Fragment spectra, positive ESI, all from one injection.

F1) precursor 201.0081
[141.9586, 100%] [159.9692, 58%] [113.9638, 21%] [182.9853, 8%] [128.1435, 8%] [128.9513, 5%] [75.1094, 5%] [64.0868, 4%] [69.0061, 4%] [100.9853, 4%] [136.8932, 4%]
Likely inorganic or metal-containing ion. Confidence 0.80. It comes off at 415 s.

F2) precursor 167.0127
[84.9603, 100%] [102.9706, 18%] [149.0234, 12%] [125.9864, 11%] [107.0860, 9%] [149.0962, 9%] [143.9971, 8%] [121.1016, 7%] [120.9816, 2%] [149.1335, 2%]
Likely inorganic or metal-containing ion. This scan alone may not settle the call. Confidence 0.78. It comes off at 418 s.

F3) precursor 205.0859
[149.0235, 100%] [C8H5O3+ loss of C4H8] [87.0446, 48%] [C4H7O2+] [57.0708, 17%] [C4H9+] [113.8882, 4%] [187.1474, 4%]
Likely Monobutyl phthalate, CCCCOC(=O)c1ccccc1C(=O)O or a close isomer (C12H14O4, [M+H-H2O]+). Confidence 0.83. It comes off at 428 s.
Chance of each structure for C12H14O4 [M+H-H2O]+: Monobutyl phthalate, CCCCOC(=O)c1ccccc1C(=O)O, p=0.33 | other, p=0.67

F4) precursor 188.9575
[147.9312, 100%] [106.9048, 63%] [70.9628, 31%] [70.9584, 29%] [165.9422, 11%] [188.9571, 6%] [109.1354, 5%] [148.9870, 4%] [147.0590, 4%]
Likely inorganic or metal-containing ion. Confidence 0.80. It comes off at 434 s.

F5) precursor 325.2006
[237.1124, 100%] [C13H17O4+ loss of C5H12O] [269.1384, 45%] [C14H21O5+ loss of C4H8] [293.1757, 23%] [C17H25O4+ loss of CH4O] [325.2022, 19%] [C18H29O5+ (precursor)] [209.1181, 11%] [C12H17O3+] [80.9487, 4%] [256.9571, 3%] [279.2285, 3%]
Ion C18H29O5+, likely [M+H]+ of C18H28O5; structure open. Confidence 0.79. It comes off at 437 s.

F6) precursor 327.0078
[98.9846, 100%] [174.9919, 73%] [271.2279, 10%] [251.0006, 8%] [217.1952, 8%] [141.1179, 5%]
Ion formula probably C9H19Cl3O4P+. It comes off at 438 s.

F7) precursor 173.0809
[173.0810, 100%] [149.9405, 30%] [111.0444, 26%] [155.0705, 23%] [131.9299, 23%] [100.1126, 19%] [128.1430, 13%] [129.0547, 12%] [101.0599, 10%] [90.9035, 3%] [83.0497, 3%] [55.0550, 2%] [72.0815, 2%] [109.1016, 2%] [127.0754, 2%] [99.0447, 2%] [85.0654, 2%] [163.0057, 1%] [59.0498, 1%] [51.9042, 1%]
Ion formula probably C8H13O4+. May be an in-source fragment. It comes off at 443 s.

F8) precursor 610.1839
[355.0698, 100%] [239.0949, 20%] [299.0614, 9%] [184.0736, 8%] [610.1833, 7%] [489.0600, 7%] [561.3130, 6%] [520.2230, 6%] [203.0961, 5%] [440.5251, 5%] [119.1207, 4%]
Likely siloxane background ion. Confidence 0.95. It comes off at 444 s.

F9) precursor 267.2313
[251.2007, 100%] [C16H27O2+ loss of CH4] [233.1907, 11%] [C16H25O+ loss of CH6O] [109.1020, 8%] [C8H13+] [215.1793, 7%] [C16H23+ loss of CH8O2] [104.9942, 7%] [204.1459, 7%] [172.8733, 6%] [155.0902, 5%] [95.0864, 5%] [C7H11+] [81.0957, 5%] [77.0919, 5%]
Ion C17H31O2+, likely [M+H]+ of C17H30O2; structure open. Confidence 0.70. It comes off at 454 s.
Chance of each structure for C17H30O2 [M+H]+: Hydroprene, CCOC(=O)C=C(C)C=CCC(C)CCCC(C)C, p=0.50 | CCC(C)(C)C(=O)OC1(C)C2(C)CCC(C2)C1(C)C, p=0.05 | Capensifuranone, CCCC(C)CC(C)CC(C)C1OC(=O)C(C)=C1C, p=0.03 | other, p=0.42

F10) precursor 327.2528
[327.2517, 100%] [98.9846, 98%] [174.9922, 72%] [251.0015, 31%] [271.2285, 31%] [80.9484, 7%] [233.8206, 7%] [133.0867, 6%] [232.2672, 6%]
Ion formula probably C19H35O4+. This spectrum alone may not be enough to confirm it. Some main peaks are unassigned, so the spectrum may be mixed. It comes off at 455 s.

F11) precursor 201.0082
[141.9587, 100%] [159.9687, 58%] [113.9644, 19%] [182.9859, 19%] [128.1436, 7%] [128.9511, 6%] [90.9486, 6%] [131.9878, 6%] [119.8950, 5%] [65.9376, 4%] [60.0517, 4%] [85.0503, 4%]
Likely inorganic or metal-containing ion. Confidence 0.80. It comes off at 456 s.

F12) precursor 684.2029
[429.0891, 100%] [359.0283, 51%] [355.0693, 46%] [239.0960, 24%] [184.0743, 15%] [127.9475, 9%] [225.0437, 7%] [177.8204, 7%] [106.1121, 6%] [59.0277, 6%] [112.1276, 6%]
Likely siloxane background ion. Confidence 0.95. It comes off at 484 s.

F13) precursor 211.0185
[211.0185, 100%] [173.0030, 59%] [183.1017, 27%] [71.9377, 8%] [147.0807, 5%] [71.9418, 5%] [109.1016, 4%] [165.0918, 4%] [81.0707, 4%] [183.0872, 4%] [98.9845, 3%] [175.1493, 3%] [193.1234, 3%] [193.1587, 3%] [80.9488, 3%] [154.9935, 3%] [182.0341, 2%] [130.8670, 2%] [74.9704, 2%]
Not annotated. It comes off at 495 s.

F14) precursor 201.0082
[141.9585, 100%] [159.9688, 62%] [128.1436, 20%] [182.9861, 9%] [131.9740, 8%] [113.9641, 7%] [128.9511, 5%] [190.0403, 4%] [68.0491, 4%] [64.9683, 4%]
Likely inorganic or metal-containing ion. Confidence 0.80. It comes off at 498 s.

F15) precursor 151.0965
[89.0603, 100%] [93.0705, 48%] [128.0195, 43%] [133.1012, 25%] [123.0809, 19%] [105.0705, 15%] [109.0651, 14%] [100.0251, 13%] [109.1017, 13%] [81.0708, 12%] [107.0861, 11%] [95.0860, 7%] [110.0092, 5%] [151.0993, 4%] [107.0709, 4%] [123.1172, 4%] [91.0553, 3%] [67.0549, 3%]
Tentatively Triethylene glycol, OCCOCCOCCO or a related isomer (C6H14O4, [M+H]+). Some main peaks are unassigned, so the spectrum may be mixed. It comes off at 505 s.

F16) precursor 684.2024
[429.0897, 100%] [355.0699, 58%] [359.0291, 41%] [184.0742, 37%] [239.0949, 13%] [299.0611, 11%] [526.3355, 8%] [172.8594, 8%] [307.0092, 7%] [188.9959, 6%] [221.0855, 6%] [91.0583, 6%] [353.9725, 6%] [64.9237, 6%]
Likely siloxane background ion. Confidence 0.95. It comes off at 506 s.

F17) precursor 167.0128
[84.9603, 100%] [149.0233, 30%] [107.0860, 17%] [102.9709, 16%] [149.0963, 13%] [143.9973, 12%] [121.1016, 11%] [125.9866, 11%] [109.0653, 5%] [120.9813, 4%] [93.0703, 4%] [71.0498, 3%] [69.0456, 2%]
Unknown. It comes off at 522 s.

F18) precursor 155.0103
[98.9847, 100%] [H4O4P+ loss of C3H4O] [155.0104, 30%] [C3H8O5P+ (precursor)] [128.9509, 10%] [109.1016, 6%] [67.0550, 4%] [57.0342, 4%] [137.0964, 3%] [116.9951, 3%] [127.1622, 3%] [146.9614, 3%] [54.9477, 2%]
Composition C3H8O5P+; not identified further. This scan alone may not settle the call. Confidence 0.97. It comes off at 531 s.
Chance of each structure for C3H9O6P [M+H-H2O]+: Glycerol 3-phosphate, O=P(O)(O)OCC(O)CO, p=0.30 | other, p=0.70

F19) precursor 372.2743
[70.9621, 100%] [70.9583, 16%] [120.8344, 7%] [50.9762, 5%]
Ion formula probably C20H38NO5+. Some main peaks are unassigned, so the spectrum may be mixed. It comes off at 540 s.

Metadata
Organism: Mus musculus
MS platform: Q Exactive
This injection: extract: chloroform lipid extract, 3x diluted; genotype: wild type; material: whole brain
Study: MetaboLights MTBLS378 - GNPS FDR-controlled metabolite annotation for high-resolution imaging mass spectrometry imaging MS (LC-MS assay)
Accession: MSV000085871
